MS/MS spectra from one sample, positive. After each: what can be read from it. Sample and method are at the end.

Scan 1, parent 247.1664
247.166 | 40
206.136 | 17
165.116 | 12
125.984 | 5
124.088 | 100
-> Best ion formula, uncertain: C12H19N6+. RT = 9.0 min

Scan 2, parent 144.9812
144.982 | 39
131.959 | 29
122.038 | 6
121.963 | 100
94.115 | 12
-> Best ion formula, uncertain: C2H7ClO3P+. Much of the strong signal is not assigned to this ion. RT = 9.1 min

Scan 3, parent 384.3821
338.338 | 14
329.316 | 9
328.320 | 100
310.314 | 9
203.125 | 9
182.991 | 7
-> Neutral losses: C2H6O to 338.338, C4H8 to 328.320. Fragments: 338.338 C22H44NO+, 328.320 C20H42NO2+. Best ion formula, uncertain: C24H50NO2+. RT = 9.2 min

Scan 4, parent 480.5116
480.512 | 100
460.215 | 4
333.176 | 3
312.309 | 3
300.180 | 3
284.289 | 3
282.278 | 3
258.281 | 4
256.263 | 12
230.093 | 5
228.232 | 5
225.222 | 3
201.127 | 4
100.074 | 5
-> Best ion formula, uncertain: C32H66NO+. A better scan would help confirm this. RT = 9.2 min

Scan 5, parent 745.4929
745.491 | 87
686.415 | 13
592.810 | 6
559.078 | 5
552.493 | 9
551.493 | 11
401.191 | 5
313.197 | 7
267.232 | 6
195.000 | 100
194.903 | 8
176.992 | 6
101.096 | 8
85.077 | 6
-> Main product ions: 267.232 C17H31O2+, 176.992 C3H7NaO5P+, 101.096 C6H13O+. C38H75NaO10P+; most likely C38H75O10P as [M+Na]+. No structure assigned. Class: Glycerophospholipids. RT = 9.3 min

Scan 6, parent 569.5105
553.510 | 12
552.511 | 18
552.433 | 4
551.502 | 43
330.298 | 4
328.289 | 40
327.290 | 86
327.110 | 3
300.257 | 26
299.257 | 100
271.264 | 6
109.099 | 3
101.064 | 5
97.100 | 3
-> Neutral losses: H2O to 551.502. Main product ions: 327.290 C20H39O3+, 299.257 C18H35O3+. Best ion formula, uncertain: C35H69O5+. RT = 9.3 min

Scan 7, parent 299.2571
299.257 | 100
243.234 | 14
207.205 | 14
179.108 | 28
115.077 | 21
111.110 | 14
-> Best ion formula, uncertain: C18H35O3+. A better scan would help confirm this. RT = 9.3 min

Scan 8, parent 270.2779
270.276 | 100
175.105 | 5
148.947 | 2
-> Best ion formula, uncertain: C17H36NO+. A better scan would help confirm this. RT = 9.3 min

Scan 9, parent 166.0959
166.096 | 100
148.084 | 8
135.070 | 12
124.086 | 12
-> Neutral losses: H2O to 148.084, C2H2O to 124.086. Best ion formula, uncertain: C8H12N3O+. A better scan would help confirm this. RT = 9.4 min

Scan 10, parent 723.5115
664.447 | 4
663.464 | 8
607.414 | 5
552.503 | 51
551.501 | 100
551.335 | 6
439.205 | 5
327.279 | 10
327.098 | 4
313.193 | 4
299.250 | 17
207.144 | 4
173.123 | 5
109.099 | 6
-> Fragment formulas: 663.464 C35H68O9P+, 551.501 C35H67O4+, 551.335 C27H52O9P+. C38H76O10P+; most likely C38H75O10P as [M+H]+. No structure assigned. RT = 9.5 min

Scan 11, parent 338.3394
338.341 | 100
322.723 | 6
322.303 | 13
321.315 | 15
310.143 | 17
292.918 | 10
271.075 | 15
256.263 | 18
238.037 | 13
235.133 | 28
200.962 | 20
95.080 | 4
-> Neutral losses: NH3 to 321.315. Ion formula C22H44NO+; adduct and structure open. A better scan would help confirm this. RT = 9.5 min

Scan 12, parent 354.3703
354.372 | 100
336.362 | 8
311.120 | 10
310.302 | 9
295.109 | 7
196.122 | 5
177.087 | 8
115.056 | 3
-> Neutral losses: H2O to 336.362. Best ion formula, uncertain: C23H48NO+. A better scan would help confirm this. RT = 9.6 min

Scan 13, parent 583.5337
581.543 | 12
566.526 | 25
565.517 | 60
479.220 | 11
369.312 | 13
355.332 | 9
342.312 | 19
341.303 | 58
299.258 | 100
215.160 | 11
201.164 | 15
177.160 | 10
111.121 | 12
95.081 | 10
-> Best ion formula, uncertain: C36H71O5+. RT = 9.7 min

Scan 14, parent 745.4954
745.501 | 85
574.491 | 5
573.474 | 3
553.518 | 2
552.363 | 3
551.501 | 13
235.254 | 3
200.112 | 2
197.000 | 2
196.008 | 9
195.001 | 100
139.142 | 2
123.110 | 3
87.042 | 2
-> C38H75NaO10P+; most likely C38H75O10P as [M+Na]+. No structure assigned. RT = 9.9 min

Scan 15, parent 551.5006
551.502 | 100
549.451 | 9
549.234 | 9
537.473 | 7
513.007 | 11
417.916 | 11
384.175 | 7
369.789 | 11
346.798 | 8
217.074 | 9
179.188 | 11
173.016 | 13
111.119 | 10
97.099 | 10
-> Best ion formula, uncertain: C35H67O4+. A better scan would help confirm this. RT = 9.9 min

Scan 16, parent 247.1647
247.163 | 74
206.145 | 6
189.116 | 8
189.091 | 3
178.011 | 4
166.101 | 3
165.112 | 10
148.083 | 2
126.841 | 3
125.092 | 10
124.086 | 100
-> Ion formula C12H19N6+; adduct and structure open. A better scan would help confirm this. RT = 9.9 min

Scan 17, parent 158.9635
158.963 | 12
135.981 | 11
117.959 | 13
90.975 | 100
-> Reads as inorganic or metal-containing ion. RT = 9.9 min

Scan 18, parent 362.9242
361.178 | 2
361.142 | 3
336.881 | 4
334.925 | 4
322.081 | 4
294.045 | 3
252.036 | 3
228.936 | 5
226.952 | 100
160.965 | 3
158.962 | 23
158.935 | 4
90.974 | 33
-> Reads as inorganic or metal-containing ion. RT = 9.9 min

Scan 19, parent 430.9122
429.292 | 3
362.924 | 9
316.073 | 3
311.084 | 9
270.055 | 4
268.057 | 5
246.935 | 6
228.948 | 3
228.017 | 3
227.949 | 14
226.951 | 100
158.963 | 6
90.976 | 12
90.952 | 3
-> Reads as inorganic or metal-containing ion. RT = 9.9 min

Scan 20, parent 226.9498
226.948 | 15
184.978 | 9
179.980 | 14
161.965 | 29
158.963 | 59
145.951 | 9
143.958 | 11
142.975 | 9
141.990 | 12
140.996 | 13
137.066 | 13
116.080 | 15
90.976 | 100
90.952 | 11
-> Reads as inorganic or metal-containing ion. RT = 9.9 min

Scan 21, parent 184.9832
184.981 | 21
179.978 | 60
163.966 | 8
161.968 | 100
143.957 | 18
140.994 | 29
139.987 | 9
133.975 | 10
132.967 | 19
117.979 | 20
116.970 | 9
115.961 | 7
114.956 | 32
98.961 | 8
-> Reads as inorganic or metal-containing ion. RT = 10.0 min

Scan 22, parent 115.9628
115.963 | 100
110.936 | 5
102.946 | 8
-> Reads as inorganic or metal-containing ion. A better scan would help confirm this. RT = 10.0 min

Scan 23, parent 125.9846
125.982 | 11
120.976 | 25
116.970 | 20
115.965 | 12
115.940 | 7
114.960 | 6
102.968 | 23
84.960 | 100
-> Reads as inorganic or metal-containing ion. RT = 10.0 min

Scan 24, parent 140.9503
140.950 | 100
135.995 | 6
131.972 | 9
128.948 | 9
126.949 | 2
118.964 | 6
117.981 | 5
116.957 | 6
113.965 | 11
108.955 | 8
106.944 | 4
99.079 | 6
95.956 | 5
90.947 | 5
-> Reads as inorganic or metal-containing ion. A better scan would help confirm this. RT = 10.0 min

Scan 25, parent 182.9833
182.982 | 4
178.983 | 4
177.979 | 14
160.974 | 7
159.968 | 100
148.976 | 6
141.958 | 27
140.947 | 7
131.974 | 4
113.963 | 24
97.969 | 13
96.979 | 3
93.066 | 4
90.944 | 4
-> Reads as inorganic or metal-containing ion. RT = 10.0 min

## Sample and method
Organism: Staphylococcus aureus
Instrument: maXis
This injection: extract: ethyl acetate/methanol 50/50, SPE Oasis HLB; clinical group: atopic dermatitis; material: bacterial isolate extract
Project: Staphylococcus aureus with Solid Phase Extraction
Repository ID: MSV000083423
